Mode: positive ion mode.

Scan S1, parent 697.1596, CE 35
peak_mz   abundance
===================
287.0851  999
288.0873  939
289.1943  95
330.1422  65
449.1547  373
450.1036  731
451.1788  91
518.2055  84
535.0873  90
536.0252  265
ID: Ion formula C30H33O19+; adduct and structure open. A better scan would help confirm this. It comes off at 37.5 min.

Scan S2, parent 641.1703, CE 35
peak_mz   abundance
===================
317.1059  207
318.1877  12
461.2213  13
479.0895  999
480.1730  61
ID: Ion formula C28H33O17+; adduct and structure open. A better scan would help confirm this. Much of the strong signal is not assigned to this ion. It comes off at 36.3 min.

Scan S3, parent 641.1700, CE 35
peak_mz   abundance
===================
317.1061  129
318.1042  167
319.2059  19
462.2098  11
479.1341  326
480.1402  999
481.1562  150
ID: Ion formula C28H33O17+; adduct and structure open. A better scan would help confirm this. Confidence 0.90. It comes off at 36.4 min.
Candidates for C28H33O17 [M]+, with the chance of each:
- Petunidin 3,5-O-diglucoside, COc1cc(-c2[o+]c3cc(O)cc(OC4OC(CO)C(O)C(O)C4O)c3cc2OC2OC(CO)C(O)C(O)C2O)cc(O)c1O 24%
- COc1cc(-c2[o+]c3cc(OC4OC(CO)C(O)C(O)C4O)cc(O)c3cc2OC2OC(CO)C(O)C(O)C2O)cc(O)c1O 3%
- not listed 73%
Peaks:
- 480.1402 C26H24O9+•
- 479.1341 C26H23O9+
- 318.1042 C24H14O+•

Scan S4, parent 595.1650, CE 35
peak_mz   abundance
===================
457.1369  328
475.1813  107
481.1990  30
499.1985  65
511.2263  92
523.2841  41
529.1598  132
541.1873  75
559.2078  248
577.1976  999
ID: Tentative composition C27H31O15+. A better scan would help confirm this. Much of the strong signal is not assigned to this ion. It comes off at 36.6 min.

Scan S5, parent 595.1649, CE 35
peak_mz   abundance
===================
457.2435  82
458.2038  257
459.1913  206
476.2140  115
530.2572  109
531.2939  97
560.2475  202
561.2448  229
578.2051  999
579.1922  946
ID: Tentative composition C27H31O15+. A better scan would help confirm this. Much of the strong signal is not assigned to this ion. It comes off at 36.6 min.

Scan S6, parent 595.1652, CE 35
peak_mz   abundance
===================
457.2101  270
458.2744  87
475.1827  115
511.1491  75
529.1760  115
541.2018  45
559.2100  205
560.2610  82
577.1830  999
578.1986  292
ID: Tentative composition C27H31O15+. Much of the strong signal is not assigned to this ion. It comes off at 36.6 min.

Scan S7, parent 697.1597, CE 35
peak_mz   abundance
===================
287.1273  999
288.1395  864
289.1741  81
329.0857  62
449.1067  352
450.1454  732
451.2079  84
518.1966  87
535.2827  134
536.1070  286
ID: C30H33O19+; most likely C30H32O19 as [M+H]+. No structure assigned. A better scan would help confirm this. Confidence 0.87. It comes off at 37.5 min.
Candidates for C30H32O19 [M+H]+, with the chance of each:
- Kaempferol 3-(6''-malonylglucoside)-7-glucoside, O=C(O)CC(=O)OCC1OC(Oc2c(-c3ccc(O)cc3)oc3cc(OC4OC(CO)C(O)C(O)C4O)cc(O)c3c2=O)C(O)C(O)C1O 10%
- O=C(O)CC(=O)OCC1OC(Oc2c(-c3ccc(OC4OC(CO)C(O)C(O)C4O)cc3)oc3cc(O)cc(O)c3c2=O)C(O)C(O)C1O (in silico) 6%
- not listed 84%
Peaks:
- 449.1067 C21H21O11+
- 329.0857 C14H17O9+
- 287.1273 C17H19O4+

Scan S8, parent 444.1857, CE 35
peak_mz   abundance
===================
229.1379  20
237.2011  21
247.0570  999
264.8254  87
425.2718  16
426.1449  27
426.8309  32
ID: Unknown. It comes off at 37.0 min.

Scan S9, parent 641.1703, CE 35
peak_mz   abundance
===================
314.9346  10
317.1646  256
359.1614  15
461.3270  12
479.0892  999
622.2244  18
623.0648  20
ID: Tentative composition C28H33O17+. A better scan would help confirm this. Much of the strong signal is not assigned to this ion. It comes off at 36.8 min.

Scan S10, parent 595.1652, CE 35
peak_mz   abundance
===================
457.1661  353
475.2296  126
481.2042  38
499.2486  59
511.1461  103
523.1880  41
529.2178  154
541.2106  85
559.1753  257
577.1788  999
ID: Tentative composition C27H31O15+. A better scan would help confirm this. Much of the strong signal is not assigned to this ion. It comes off at 36.5 min.

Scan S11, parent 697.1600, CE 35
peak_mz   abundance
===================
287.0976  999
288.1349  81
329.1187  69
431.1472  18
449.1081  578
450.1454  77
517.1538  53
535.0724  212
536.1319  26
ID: C30H33O19+; most likely C30H32O19 as [M+H]+. No structure assigned. Class: Flavonoids. A better scan would help confirm this. Confidence 0.87. It comes off at 37.4 min.
Candidates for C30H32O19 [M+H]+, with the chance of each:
- Kaempferol 3-(6''-malonylglucoside)-7-glucoside, O=C(O)CC(=O)OCC1OC(Oc2c(-c3ccc(O)cc3)oc3cc(OC4OC(CO)C(O)C(O)C4O)cc(O)c3c2=O)C(O)C(O)C1O 10%
- O=C(O)CC(=O)OCC1OC(Oc2c(-c3ccc(OC4OC(CO)C(O)C(O)C4O)cc3)oc3cc(O)cc(O)c3c2=O)C(O)C(O)C1O (in silico) 6%
- not listed 84%
Peaks:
- 535.0724 C23H19O15+
- 517.1538 C22H29O14+
- 449.1081 C21H21O11+
- 329.1187 C22H17O3+
- 287.0976 C9H19O10+

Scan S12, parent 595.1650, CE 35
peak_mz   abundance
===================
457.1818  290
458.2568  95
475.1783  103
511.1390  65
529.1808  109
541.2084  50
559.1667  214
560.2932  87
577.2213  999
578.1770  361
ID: Tentative composition C27H31O15+. A better scan would help confirm this. Much of the strong signal is not assigned to this ion. It comes off at 36.6 min.

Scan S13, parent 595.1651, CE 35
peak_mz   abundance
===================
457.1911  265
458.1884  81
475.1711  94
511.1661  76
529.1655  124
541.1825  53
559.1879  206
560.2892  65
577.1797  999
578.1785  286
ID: Tentative composition C27H31O15+. A better scan would help confirm this. Much of the strong signal is not assigned to this ion. It comes off at 37.0 min.

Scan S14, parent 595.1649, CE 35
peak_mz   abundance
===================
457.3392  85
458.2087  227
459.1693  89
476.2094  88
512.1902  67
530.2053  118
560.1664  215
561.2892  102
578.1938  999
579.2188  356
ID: Tentative composition C27H31O15+. A better scan would help confirm this. Much of the strong signal is not assigned to this ion. It comes off at 36.6 min.

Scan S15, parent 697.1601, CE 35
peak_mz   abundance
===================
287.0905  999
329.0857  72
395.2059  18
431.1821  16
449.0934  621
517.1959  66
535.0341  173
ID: C30H33O19+; most likely C30H32O19 as [M+H]+. No structure assigned. Class: Flavonoids. A better scan would help confirm this. Confidence 0.71. It comes off at 37.4 min.
Peaks:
- 535.0341 C22H15O16+
- 449.0934 C17H21O14+
- 329.0857 C14H17O9+
- 287.0905 C16H15O5+

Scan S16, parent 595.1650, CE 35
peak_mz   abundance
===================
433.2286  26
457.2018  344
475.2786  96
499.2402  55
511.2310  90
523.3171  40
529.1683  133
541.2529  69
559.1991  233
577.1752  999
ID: Tentative composition C27H31O15+. A better scan would help confirm this. Much of the strong signal is not assigned to this ion. It comes off at 37.0 min.

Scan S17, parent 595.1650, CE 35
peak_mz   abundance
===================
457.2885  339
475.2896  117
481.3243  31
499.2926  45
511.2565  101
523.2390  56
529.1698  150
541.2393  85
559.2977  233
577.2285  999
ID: Tentative composition C27H31O15+. A better scan would help confirm this. Much of the strong signal is not assigned to this ion. It comes off at 36.9 min.

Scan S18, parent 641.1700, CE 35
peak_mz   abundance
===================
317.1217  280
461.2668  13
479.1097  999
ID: Tentative composition C28H33O17+. A better scan would help confirm this. Much of the strong signal is not assigned to this ion. It comes off at 36.7 min.

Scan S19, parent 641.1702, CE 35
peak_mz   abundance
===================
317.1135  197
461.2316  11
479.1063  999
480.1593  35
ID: Ion formula C28H33O17+; adduct and structure open. A better scan would help confirm this. It comes off at 36.4 min.

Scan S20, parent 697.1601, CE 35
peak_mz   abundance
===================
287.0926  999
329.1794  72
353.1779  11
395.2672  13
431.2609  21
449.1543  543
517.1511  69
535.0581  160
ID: C30H33O19+; most likely C30H32O19 as [M+H]+. No structure assigned. Class: Flavonoids. A better scan would help confirm this. Confidence 0.87. It comes off at 37.4 min.
Candidates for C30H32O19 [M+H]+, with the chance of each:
- Kaempferol 3-(6''-malonylglucoside)-7-glucoside, O=C(O)CC(=O)OCC1OC(Oc2c(-c3ccc(O)cc3)oc3cc(OC4OC(CO)C(O)C(O)C4O)cc(O)c3c2=O)C(O)C(O)C1O 10%
- O=C(O)CC(=O)OCC1OC(Oc2c(-c3ccc(OC4OC(CO)C(O)C(O)C4O)cc3)oc3cc(O)cc(O)c3c2=O)C(O)C(O)C1O (in silico) 6%
- not listed 84%
Peaks:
- 535.0581 C19H19O18+
- 517.1511 C29H25O9+
- 287.0926 C16H15O5+

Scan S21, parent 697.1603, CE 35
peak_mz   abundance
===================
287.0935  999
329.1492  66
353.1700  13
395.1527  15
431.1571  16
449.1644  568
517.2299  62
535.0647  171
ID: Ion formula C30H33O19+; adduct and structure open. A better scan would help confirm this. It comes off at 37.3 min.

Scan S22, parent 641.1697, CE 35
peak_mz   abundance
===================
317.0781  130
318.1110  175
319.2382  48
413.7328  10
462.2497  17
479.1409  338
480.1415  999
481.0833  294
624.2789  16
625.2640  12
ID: Ion formula C28H33O17+; adduct and structure open. A better scan would help confirm this. Confidence 0.91. It comes off at 36.5 min.
Candidates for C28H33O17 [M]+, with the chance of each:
- Petunidin 3,5-O-diglucoside, COc1cc(-c2[o+]c3cc(O)cc(OC4OC(CO)C(O)C(O)C4O)c3cc2OC2OC(CO)C(O)C(O)C2O)cc(O)c1O 23%
- COc1cc(-c2[o+]c3cc(OC4OC(CO)C(O)C(O)C4O)cc(O)c3cc2OC2OC(CO)C(O)C(O)C2O)cc(O)c1O 4%
- not listed 73%
Peaks:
- 481.0833 C17H21O16+
- 480.1415 C26H24O9+•
- 479.1409 C19H27O14+
- 318.1110 C17H18O6+•

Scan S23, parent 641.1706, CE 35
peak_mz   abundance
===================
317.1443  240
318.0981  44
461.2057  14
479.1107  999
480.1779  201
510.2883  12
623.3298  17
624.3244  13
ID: Tentative composition C28H33O17+. Much of the strong signal is not assigned to this ion. It comes off at 36.9 min.

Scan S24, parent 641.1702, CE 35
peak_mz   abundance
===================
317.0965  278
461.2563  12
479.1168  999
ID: Tentative composition C28H33O17+. Confidence 0.65. It comes off at 36.4 min.
Candidates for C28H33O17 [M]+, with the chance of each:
- Petunidin 3,5-O-diglucoside, COc1cc(-c2[o+]c3cc(O)cc(OC4OC(CO)C(O)C(O)C4O)c3cc2OC2OC(CO)C(O)C(O)C2O)cc(O)c1O 15%
- not listed 85%
Peaks:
- 479.1168 C22H23O12+
- 317.0965 C24H13O+

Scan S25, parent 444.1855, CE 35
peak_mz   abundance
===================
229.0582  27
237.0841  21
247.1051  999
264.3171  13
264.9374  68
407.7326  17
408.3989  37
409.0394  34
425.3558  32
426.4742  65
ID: Candidate ion formulas, none certain: C20H30NO10+ 0.47. It comes off at 36.9 min.

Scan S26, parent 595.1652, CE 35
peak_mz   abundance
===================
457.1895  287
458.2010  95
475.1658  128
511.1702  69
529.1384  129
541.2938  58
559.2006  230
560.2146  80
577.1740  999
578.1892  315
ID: Tentative composition C27H31O15+. A better scan would help confirm this. Much of the strong signal is not assigned to this ion. It comes off at 37.0 min.

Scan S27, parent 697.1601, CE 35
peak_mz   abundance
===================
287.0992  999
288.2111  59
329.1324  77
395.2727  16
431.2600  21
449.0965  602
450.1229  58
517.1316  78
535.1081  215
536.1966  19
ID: Ion formula C30H33O19+; adduct and structure open. A better scan would help confirm this. It comes off at 37.4 min.

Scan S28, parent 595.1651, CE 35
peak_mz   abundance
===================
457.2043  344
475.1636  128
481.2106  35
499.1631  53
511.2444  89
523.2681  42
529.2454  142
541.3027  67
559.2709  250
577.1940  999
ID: Tentative composition C27H31O15+. A better scan would help confirm this. Much of the strong signal is not assigned to this ion. It comes off at 37.0 min.

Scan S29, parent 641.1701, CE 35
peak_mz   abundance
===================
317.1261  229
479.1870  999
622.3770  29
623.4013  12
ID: Tentative composition C28H33O17+. A better scan would help confirm this. It comes off at 36.7 min.

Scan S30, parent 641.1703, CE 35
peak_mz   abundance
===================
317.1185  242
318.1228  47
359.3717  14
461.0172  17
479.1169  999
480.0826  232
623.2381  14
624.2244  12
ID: Tentative composition C28H33O17+. A better scan would help confirm this. Confidence 0.85. It comes off at 37.0 min.
Candidates, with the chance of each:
- Petunidin 3,5-O-diglucoside, COc1cc(-c2[o+]c3cc(O)cc(OC4OC(CO)C(O)C(O)C4O)c3cc2OC2OC(CO)C(O)C(O)C2O)cc(O)c1O as [M]+ 7%
- COc1cc(-c2oc3cc(O)cc(O)c3c(=O)c2OC2OC(CO)C(O)C(O)C2O)ccc1OC1OC(O)C(O)C(O)C1CO as [M+H]+ 4%
- not listed 89%
Peaks:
- 479.1169 C22H23O12+
- 317.1185 C21H17O3+

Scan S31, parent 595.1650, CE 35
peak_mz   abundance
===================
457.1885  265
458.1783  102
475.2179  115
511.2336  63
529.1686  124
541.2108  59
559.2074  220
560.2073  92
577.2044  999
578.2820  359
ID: Tentative composition C27H31O15+. A better scan would help confirm this. Much of the strong signal is not assigned to this ion. It comes off at 37.0 min.

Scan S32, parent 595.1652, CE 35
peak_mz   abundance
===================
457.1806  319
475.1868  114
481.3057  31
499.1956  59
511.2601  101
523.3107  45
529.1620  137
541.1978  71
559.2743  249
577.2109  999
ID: Tentative composition C27H31O15+. A better scan would help confirm this. Much of the strong signal is not assigned to this ion. It comes off at 36.6 min.

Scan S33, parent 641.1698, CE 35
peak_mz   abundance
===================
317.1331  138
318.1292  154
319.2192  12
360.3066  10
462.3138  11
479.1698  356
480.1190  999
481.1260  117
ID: Tentative composition C28H33O17+. A better scan would help confirm this. Much of the strong signal is not assigned to this ion. It comes off at 36.4 min.

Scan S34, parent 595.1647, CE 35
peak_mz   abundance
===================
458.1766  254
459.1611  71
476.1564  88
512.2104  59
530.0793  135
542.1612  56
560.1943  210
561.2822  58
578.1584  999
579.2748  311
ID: Tentative composition C27H31O15+. A better scan would help confirm this. It comes off at 36.7 min.

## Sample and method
Listed for the study as a whole: Petroselinum crispum, blank sample
Acquired on: LTQ-FT (Thermo Fisher Scientific)
Run details: treatment: cultivation shelf grown; organism: Petroselinum crispum; cultivar: Paramount; tissue: shoot
Dataset: LC-MS analysis of parsley
